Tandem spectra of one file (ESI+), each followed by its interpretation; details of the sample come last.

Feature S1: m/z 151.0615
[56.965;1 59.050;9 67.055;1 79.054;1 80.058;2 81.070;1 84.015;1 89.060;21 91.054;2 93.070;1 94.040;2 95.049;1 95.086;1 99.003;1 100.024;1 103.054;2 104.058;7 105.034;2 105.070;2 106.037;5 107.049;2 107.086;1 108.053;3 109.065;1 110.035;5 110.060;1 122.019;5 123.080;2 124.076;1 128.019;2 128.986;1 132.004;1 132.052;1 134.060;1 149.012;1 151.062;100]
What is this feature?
Likely formula C6H6N4O ([M+H]+, ion C6H7N4O+). It comes off at 32 s.

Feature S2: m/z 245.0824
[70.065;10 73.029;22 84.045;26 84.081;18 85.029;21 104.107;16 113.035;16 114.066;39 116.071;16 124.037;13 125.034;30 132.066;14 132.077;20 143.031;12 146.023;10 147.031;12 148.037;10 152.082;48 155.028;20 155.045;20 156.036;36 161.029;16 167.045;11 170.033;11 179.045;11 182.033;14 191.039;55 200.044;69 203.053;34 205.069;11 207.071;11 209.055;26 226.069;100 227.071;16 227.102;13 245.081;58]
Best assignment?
Ion formula probably C8H15NNaO6+. The selected precursor is its M+1 isotope peak. It comes off at 19 s.

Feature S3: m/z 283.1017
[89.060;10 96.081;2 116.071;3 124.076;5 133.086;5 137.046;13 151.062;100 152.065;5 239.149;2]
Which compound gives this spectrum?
Ion formula probably C11H15N4O5+. This scan alone may not settle the call. Confidence 0.89. It comes off at 32 s.
Peaks:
151.062 = C6H7N4O+
137.046 = C5H5N4O+
124.076 = C7H10NO+
89.060 = C4H9O2+
Ranked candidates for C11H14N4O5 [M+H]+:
1-Methylinosine, Cn1cnc2c(ncn2C2OC(CO)C(O)C2O)c1=O, p=16%
6-O-methylinosine, COc1ncnc2c1ncn2C1OC(CO)C(O)C1O, p=12%
Cn1cnc(=O)c2ncn(C3OC(CO)C(O)C3O)c21, p=3%
dehydrocoformycin, O=C1CNC=Nc2c1ncn2C1OC(CO)C(O)C1O, p=3%
something else, p=66%

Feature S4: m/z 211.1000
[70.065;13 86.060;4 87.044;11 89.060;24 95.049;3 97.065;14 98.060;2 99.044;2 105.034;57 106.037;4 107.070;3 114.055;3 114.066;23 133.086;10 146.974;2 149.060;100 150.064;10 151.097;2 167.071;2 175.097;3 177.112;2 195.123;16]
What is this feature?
Fragments with one fitting formula: 89.060 C4H9O2+, 70.065 C4H8N+. Possible markers: 89.060 (polyethylene glycol unit). It comes off at 34 s.

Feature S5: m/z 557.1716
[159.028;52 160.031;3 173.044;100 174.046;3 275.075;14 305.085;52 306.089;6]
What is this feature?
Candidate ion formulas, none certain: C21H33O17+, score 0.42. It comes off at 29 s.

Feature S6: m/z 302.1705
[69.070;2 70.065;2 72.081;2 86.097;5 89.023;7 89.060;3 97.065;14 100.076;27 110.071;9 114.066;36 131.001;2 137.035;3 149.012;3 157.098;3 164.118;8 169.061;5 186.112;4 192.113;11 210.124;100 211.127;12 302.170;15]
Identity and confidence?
Likely formula C13H23N3O5 ([M+H]+, ion C13H24N3O5+). This scan alone may not settle the call. Confidence 0.79. It comes off at 27 s.
Peaks:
302.170 = C13H24N3O5+ precursor
210.124 = C10H16N3O2+ loss of C3H8O3
192.113 = C10H14N3O+
169.061 = C7H9N2O3+
164.118 = C9H14N3+
114.066 = C4H8N3O+
110.071 = C5H8N3+
100.076 = C5H10NO+
97.065 = C6H9O+
89.023 = C3H5O3+
86.097 = C5H12N+
Ranked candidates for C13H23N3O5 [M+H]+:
Pro-Val-Ser, CC(C)C(NC(=O)C1CCCN1)C(=O)NC(CO)C(=O)O, p=36%
something else, p=64%

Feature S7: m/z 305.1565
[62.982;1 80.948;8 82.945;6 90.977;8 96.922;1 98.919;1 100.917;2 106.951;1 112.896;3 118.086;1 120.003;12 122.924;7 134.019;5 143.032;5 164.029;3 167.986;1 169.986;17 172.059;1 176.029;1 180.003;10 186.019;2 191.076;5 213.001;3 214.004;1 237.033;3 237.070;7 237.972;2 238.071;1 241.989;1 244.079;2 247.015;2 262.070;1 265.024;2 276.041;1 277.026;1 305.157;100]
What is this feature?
The ion is C12H26NaO7+. Another ion of the same compound would help confirm this. It comes off at 15 s.

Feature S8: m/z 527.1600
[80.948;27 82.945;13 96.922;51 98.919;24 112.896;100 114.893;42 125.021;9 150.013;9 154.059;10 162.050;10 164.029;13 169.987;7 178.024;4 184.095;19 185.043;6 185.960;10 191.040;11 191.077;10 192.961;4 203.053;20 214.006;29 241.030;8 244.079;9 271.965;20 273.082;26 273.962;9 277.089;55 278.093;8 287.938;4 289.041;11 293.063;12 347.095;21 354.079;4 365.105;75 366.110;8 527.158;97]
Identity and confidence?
The ion is C18H32NaO16+. This scan alone may not settle the call. It comes off at 16 s.

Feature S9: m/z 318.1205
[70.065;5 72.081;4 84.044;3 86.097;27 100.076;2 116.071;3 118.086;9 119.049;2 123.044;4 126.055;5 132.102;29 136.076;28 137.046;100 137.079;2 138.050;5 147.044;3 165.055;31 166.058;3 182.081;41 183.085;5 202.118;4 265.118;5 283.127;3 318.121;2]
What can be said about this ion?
Fragments with one fitting formula: 118.086 C5H12NO2+, 86.097 C5H12N+. Possible markers: 86.097 (leucine or isoleucine immonium). It comes off at 23 s.

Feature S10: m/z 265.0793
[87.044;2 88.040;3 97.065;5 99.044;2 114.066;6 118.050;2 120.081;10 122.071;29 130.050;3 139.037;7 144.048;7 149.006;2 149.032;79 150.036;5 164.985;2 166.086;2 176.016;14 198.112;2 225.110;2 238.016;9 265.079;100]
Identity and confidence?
[M+Na]+ of C10H14N2O5, probably Thymidine, Cc1cn(C2CC(O)C(CO)O2)c(=O)[nH]c1=O. Likely class: Pyrimidine nucleosides. Confidence 0.71. It comes off at 34 s.
Peaks:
265.079 = C10H14N2NaO5+ precursor
149.032 = C5H6N2NaO2+
139.037 = C5H8NaO3+
120.081 = C8H10N+
97.065 = C6H9O+
Ranked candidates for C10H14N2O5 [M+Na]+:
Thymidine, Cc1cn(C2CC(O)C(CO)O2)c(=O)[nH]c1=O, p=71%
something else, p=29%

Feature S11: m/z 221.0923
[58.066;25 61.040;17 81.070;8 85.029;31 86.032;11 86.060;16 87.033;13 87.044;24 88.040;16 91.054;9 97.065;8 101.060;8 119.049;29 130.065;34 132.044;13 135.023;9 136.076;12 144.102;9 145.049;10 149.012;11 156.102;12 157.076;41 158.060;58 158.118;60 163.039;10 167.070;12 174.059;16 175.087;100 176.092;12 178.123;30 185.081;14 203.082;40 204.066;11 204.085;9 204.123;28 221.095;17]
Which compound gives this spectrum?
Tentatively Oxindolylalanine, NC(CC1C(=O)Nc2ccccc21)C(=O)O (C11H12N2O3, [M+H]+). Confidence 0.63. It comes off at 28 s.
Peaks:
221.095 = C11H13N2O3+ precursor
204.066 = C11H10NO3+ loss of NH3
203.082 = C11H11N2O2+ loss of H2O
175.087 = C10H11N2O+ loss of CH2O2
167.070 = C9H11O3+ loss of C2H2N2
163.039 = C9H7O3+ loss of C2H6N2
158.060 = C10H8NO+ loss of CH5NO2
157.076 = C10H9N2+ loss of CH2O2 + H2O
136.076 = C8H10NO+ loss of C3H3NO2
132.044 = C8H6NO+ loss of C3H7NO2
130.065 = C9H8N+ loss of C2H5NO3
119.049 = C8H7O+
101.060 = C5H9O2+
97.065 = C6H9O+
91.054 = C7H7+
88.040 = C3H6NO2+
87.044 = C4H7O2+
86.060 = C4H8NO+
85.029 = C4H5O2+
81.070 = C6H9+
58.066 = C3H8N+
Ranked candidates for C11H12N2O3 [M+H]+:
Oxindolylalanine, NC(CC1C(=O)Nc2ccccc21)C(=O)O, p=63%
2-amino-3-(3-hydroxyindol-3-yl)propanoic acid, NC(CC1(O)C=Nc2ccccc21)C(=O)O, p=4%
something else, p=33%

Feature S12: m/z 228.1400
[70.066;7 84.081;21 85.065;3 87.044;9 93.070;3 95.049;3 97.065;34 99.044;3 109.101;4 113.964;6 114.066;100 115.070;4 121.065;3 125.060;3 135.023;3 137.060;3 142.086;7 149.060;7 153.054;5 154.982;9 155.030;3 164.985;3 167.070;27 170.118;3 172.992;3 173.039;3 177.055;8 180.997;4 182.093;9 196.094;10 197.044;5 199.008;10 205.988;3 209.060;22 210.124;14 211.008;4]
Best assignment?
Fragments with one fitting formula: 84.081 C5H10N+, 70.066 C4H8N+. Possible markers: 84.081 (lysine or pipecolate immonium). It comes off at 30 s.

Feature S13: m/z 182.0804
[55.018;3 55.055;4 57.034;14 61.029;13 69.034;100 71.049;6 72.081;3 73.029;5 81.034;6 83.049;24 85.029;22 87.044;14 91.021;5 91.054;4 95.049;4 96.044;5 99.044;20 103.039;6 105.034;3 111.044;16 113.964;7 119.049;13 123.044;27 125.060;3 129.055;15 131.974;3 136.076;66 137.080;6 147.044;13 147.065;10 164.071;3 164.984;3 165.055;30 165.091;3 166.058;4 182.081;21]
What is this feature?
Ion formula probably C9H12NO3+. Confidence 0.88. It comes off at 20 s.
Peaks:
182.081 = C9H12NO3+ precursor
165.055 = C9H9O3+ loss of NH3
147.044 = C9H7O2+ loss of H2O + NH3
136.076 = C8H10NO+ loss of CH2O2
129.055 = C6H9O3+ loss of C3H3N
123.044 = C7H7O2+ loss of C2H5NO
119.049 = C8H7O+ loss of CH5NO2
111.044 = C6H7O2+ loss of C3H5NO
103.039 = C4H7O3+ loss of C5H5N
99.044 = C5H7O2+ loss of C4H5NO
96.044 = C5H6NO+ loss of C4H6O2
87.044 = C4H7O2+ loss of C5H5NO
85.029 = C4H5O2+ loss of C5H7NO
83.049 = C5H7O+ loss of C4H5NO2
81.034 = C5H5O+
73.029 = C3H5O2+
71.049 = C4H7O+
69.034 = C4H5O+
61.029 = C2H5O2+
57.034 = C3H5O+

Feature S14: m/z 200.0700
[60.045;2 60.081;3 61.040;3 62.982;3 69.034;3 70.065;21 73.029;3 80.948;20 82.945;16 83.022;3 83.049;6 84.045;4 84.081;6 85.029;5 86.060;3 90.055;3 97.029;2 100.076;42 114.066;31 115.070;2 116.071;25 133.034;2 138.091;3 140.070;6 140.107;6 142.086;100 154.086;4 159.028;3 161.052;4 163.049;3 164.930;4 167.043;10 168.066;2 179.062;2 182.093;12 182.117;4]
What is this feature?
Fragments with one fitting formula: 85.029 C4H5O2+, 70.065 C4H8N+. Possible markers: 70.065 (proline immonium). It comes off at 17 s.

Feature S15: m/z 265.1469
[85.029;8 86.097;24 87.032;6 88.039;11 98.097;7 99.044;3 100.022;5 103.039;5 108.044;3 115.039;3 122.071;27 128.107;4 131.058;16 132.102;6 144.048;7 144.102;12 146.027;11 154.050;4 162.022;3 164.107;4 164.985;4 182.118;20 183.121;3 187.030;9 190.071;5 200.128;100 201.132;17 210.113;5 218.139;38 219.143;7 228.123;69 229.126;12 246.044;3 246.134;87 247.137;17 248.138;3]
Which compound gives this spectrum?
Likely formula C11H21NO6 ([M+H]+, ion C11H22NO6+). Likely class: Carboxylic acids and derivatives. The selected precursor is its M+1 isotope peak. Confidence 0.88. It comes off at 27 s.

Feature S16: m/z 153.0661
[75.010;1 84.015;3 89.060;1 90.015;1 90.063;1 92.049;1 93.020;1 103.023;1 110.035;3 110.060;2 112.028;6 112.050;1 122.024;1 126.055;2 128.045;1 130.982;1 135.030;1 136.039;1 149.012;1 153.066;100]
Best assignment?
Likely formula C7H8N2O2 ([M+H]+, ion C7H9N2O2+). It comes off at 25 s.

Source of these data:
Source: Homo sapiens
MS platform: Q Exactive
Material: feces
Method: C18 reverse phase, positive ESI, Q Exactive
Time: day 3
Extract: ethanol-water (9:1)
